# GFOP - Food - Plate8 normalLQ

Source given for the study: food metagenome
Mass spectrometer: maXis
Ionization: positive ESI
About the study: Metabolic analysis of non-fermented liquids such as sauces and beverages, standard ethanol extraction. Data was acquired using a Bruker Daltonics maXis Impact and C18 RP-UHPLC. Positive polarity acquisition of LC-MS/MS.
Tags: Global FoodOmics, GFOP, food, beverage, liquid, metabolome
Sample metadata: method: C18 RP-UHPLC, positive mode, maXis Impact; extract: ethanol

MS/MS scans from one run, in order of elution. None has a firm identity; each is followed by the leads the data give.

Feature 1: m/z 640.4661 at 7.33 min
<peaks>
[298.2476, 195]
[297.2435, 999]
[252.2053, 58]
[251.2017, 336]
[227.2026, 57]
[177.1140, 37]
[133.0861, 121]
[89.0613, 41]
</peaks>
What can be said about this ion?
C32H66NO11+; most likely C32H62O11 as [M+NH4]+. No structure assigned.
Peak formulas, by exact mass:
133.0861: C6H13O3+
251.2017: C16H27O2+
297.2435: C18H33O3+

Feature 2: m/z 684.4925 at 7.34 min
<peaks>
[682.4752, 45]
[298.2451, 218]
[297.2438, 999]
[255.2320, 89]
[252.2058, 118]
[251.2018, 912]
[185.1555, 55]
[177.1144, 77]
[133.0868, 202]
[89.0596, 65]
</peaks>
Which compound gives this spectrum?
C34H70NO12+; most likely C34H66O12 as [M+NH4]+. No structure assigned. This scan alone may not settle the call.
Peak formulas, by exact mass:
89.0596: C4H9O2+
133.0868: C6H13O3+
251.2018: C16H27O2+
255.2320: C16H31O2+
297.2438: C18H33O3+

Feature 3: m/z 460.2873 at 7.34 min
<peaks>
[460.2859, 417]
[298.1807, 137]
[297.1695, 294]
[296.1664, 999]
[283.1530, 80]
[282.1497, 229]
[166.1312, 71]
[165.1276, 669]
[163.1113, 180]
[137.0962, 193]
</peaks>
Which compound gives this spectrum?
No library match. No formula scored well. By mass alone: 165.1276 C11H17O+.

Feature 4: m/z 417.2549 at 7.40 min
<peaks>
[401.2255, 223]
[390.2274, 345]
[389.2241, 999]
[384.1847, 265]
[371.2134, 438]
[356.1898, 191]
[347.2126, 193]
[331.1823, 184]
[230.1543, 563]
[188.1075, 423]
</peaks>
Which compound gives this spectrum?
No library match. No formula scored well. Neutral losses: C2H4 to 389.2241, C2H6O to 371.2134.

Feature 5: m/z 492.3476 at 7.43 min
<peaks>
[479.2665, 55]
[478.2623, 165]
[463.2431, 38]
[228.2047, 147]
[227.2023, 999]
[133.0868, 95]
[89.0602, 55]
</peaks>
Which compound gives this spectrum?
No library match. No formula scored well. By mass alone: 133.0868 C6H13O3+, 89.0602 C4H9O2+.

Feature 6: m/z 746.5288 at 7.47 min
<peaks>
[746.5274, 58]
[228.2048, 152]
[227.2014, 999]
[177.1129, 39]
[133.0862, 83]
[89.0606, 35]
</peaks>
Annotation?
Likely CCCCCCCCCCCC(=O)OCCOCCOCCOCCOCCOCCOCCOCCOCCOCCOCCOCCO or a close isomer (C36H72O14, [M+NH4]+). Likely class: Fatty Acyls.
Structure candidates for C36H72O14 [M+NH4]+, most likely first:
0.72 CCCCCCCCCCCC(=O)OCCOCCOCCOCCOCCOCCOCCOCCOCCOCCOCCOCCO
0.28 not listed
Peak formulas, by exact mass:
133.0862: C6H13O3+
227.2014: C14H27O2+
746.5274: C36H76NO14+ precursor

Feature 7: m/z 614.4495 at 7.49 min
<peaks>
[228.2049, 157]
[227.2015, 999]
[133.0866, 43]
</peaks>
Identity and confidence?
Likely CCCCCCCCCCCC(=O)OCCOCCOCCOCCOCCOCCOCCOCCOCCO or a close isomer (C30H60O11, [M+NH4]+). Likely class: Fatty Acyls.
Structure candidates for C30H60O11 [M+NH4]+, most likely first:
0.72 CCCCCCCCCCCC(=O)OCCOCCOCCOCCOCCOCCOCCOCCOCCO
0.28 not listed
Peak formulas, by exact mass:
133.0866: C6H13O3+
227.2015: C14H27O2+

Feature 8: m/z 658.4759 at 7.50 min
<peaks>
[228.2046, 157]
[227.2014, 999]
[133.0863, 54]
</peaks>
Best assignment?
Likely CCCCCCCCCCCC(=O)OCCOCCOCCOCCOCCOCCOCCOCCOCCOCCO or a close isomer (C32H64O12, [M+NH4]+). Likely class: Fatty Acyls.
Structure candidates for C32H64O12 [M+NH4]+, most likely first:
0.75 CCCCCCCCCCCC(=O)OCCOCCOCCOCCOCCOCCOCCOCCOCCOCCO
0.25 not listed
Peak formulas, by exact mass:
133.0863: C6H13O3+
227.2014: C14H27O2+
